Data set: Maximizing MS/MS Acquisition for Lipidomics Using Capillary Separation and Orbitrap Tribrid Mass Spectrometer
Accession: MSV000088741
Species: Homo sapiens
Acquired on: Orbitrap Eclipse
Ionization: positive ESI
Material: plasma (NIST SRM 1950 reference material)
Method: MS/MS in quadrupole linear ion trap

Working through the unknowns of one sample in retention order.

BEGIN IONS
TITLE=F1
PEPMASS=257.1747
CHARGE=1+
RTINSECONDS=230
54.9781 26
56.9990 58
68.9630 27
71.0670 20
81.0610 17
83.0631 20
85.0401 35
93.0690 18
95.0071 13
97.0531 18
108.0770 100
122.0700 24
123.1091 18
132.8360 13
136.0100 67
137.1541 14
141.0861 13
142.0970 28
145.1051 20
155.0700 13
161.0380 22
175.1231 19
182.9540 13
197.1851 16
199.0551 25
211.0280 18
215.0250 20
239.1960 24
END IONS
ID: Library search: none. No formula scored well.

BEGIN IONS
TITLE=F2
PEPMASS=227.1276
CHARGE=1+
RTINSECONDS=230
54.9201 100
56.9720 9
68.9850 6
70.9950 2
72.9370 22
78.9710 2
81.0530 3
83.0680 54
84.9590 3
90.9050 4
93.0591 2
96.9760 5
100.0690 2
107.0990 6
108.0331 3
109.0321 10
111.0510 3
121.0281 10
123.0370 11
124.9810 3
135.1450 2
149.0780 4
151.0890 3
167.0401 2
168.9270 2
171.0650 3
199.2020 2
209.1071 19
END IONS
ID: The ion is C12H19O4+. A better scan would help confirm this. Some main peaks are unassigned, so the spectrum may be mixed.

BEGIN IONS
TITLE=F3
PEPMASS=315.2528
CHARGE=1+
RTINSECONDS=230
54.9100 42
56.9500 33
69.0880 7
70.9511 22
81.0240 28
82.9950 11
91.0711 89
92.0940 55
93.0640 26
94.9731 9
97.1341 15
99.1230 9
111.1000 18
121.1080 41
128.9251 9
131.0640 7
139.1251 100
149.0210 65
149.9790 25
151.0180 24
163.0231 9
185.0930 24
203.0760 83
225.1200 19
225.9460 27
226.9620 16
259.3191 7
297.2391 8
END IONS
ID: Ion formula probably C18H35O4+. A better scan would help confirm this. Some main peaks are unassigned, so the spectrum may be mixed.

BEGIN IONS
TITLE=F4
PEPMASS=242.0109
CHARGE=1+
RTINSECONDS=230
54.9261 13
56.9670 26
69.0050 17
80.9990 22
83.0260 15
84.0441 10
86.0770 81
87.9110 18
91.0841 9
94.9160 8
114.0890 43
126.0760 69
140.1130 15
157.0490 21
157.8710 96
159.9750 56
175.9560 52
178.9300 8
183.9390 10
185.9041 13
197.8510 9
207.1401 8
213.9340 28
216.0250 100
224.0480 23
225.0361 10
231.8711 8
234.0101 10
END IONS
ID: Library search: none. No formula scored well.

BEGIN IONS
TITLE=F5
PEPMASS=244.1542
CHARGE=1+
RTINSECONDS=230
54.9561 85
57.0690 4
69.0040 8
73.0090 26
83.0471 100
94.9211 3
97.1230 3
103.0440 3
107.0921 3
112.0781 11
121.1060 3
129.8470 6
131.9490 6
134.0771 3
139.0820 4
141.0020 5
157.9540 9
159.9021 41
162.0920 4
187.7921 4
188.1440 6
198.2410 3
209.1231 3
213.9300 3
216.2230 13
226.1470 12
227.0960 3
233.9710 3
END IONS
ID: Ion formula probably C12H22NO4+. Some main peaks are unassigned, so the spectrum may be mixed.

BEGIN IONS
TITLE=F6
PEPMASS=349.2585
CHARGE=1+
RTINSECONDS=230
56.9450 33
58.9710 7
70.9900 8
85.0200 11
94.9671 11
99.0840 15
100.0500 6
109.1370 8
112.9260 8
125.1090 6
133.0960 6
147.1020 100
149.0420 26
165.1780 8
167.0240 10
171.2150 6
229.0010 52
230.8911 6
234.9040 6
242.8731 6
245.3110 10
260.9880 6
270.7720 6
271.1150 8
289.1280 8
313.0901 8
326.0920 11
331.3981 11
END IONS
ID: Ion formula probably C18H37O6+.

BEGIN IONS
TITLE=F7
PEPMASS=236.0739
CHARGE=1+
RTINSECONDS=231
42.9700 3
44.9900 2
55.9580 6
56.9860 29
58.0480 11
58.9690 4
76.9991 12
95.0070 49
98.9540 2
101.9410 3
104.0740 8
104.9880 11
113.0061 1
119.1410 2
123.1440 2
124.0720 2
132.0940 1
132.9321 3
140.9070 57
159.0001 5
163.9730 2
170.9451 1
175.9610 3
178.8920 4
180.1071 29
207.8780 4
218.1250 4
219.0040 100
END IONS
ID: Ion formula probably C12H14NO2S+. A better scan would help confirm this. Some main peaks are unassigned, so the spectrum may be mixed.

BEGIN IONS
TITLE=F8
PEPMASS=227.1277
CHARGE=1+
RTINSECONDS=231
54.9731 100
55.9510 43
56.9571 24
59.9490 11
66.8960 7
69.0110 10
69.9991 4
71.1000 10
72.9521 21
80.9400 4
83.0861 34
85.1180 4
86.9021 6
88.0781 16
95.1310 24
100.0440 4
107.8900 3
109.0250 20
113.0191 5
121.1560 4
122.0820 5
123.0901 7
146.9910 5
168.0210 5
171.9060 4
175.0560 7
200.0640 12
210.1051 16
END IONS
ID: The ion is C12H19O4+. A better scan would help confirm this. Some main peaks are unassigned, so the spectrum may be mixed.

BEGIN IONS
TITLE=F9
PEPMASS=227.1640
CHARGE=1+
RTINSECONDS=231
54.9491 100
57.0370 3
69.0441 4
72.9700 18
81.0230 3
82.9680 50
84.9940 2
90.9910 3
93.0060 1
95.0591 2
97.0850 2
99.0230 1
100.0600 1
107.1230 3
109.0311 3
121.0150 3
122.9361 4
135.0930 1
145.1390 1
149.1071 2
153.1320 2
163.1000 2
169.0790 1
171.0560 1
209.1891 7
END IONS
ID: The ion is C13H23O3+. A better scan would help confirm this. Some main peaks are unassigned, so the spectrum may be mixed.

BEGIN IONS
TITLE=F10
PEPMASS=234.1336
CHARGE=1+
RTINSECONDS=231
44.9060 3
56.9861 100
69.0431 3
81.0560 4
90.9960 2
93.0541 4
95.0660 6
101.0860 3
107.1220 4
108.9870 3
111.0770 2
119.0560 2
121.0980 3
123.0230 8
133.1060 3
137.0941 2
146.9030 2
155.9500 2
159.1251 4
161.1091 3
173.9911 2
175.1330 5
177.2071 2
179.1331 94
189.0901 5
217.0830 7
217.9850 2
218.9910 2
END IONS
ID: Ion formula probably C10H20NO5+. Some main peaks are unassigned, so the spectrum may be mixed.

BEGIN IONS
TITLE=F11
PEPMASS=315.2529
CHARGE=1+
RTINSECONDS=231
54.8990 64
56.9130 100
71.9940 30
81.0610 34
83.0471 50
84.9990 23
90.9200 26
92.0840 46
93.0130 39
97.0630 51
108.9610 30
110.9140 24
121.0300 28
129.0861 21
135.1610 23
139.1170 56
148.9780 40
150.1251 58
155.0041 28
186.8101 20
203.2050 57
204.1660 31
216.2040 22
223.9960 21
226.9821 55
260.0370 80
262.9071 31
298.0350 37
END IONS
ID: Ion formula probably C18H35O4+. Some main peaks are unassigned, so the spectrum may be mixed.

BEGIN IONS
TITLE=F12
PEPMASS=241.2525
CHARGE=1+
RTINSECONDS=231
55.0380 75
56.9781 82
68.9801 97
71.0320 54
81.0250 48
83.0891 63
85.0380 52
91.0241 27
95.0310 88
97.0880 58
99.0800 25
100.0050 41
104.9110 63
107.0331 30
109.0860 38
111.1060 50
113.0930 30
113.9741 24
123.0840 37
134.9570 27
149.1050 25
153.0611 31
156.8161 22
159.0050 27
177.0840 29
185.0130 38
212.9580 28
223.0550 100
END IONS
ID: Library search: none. No formula scored well.

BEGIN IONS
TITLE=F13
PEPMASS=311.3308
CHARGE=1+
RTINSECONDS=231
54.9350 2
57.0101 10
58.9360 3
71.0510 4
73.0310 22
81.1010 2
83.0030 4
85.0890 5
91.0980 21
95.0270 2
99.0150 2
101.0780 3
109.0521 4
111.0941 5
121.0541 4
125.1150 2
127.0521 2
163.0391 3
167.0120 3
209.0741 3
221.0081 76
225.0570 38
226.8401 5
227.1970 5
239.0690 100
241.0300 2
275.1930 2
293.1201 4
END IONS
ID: Likely siloxane background ion. A better scan would help confirm this. Confidence 0.93.

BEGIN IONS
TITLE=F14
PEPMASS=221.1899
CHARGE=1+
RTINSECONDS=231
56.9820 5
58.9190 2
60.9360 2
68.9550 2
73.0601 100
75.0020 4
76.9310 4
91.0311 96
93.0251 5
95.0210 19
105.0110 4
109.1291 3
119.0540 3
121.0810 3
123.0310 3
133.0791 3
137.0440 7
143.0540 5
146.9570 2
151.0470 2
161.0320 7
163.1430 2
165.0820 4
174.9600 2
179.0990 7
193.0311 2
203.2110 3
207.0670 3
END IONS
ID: Ion formula probably C15H25O+. A better scan would help confirm this. Some main peaks are unassigned, so the spectrum may be mixed.

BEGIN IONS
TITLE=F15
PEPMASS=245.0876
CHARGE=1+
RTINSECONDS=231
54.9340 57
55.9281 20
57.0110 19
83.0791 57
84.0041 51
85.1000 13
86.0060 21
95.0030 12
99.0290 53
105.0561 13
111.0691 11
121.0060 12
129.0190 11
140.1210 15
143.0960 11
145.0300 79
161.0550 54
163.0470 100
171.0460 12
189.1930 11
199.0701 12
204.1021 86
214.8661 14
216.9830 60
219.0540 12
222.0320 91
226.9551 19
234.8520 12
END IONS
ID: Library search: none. No formula scored well. Mass differences fit C6H10O4 to 99.0290.

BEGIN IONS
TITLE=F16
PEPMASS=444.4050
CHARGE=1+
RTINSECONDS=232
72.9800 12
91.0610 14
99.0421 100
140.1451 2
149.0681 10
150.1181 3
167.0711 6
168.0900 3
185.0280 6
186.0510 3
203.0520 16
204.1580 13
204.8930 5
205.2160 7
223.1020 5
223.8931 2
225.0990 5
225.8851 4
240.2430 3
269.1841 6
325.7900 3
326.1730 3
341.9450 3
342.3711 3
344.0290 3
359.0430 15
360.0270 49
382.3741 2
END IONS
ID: Ion formula probably C26H54NO4+. Some main peaks are unassigned, so the spectrum may be mixed.

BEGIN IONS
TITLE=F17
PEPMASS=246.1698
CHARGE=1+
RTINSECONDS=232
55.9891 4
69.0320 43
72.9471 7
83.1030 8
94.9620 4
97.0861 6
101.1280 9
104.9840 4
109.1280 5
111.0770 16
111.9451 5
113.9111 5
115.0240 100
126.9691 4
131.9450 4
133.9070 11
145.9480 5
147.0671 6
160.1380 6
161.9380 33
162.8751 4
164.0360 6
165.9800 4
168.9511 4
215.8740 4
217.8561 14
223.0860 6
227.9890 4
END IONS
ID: Ion formula probably C12H24NO4+. Some main peaks are unassigned, so the spectrum may be mixed.

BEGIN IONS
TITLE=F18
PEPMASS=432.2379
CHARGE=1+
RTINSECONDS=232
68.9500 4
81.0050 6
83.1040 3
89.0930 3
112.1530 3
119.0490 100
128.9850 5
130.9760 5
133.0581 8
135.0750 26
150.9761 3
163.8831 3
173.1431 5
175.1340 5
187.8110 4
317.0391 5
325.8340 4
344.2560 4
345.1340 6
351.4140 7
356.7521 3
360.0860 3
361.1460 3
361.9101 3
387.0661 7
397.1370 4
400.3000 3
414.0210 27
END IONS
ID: Ion formula probably C24H34NO6+. Confidence 0.57.
Peak formulas, by exact mass: 119.0490: C8H7O+

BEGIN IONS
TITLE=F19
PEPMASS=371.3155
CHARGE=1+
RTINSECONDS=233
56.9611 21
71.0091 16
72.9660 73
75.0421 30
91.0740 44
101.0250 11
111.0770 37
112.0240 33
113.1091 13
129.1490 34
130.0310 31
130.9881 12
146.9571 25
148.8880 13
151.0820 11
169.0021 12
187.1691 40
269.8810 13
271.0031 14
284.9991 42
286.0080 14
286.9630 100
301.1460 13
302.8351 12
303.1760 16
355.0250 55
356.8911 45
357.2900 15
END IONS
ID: Ion formula probably C22H43O4+. Some main peaks are unassigned, so the spectrum may be mixed.
